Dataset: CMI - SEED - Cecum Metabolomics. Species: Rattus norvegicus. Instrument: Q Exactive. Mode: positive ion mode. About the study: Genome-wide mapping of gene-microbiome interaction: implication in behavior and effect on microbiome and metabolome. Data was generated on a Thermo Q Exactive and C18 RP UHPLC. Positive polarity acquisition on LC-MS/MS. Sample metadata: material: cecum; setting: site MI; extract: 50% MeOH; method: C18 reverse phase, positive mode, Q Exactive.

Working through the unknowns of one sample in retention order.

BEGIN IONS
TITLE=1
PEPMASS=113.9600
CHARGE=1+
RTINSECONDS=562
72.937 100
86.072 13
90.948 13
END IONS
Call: Likely inorganic or metal-containing ion. This scan alone may not settle the call.

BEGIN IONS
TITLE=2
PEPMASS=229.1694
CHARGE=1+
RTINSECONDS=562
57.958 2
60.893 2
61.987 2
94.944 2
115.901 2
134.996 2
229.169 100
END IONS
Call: Best ion formula, uncertain: C15H21N2+. This scan alone may not settle the call.

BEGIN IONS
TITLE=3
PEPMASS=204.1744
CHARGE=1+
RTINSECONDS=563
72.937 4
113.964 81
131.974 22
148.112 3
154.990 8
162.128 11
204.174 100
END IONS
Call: Mass differences fit C3H6 to 162.128. Best ion formula, uncertain: C14H22N+. This scan alone may not settle the call.
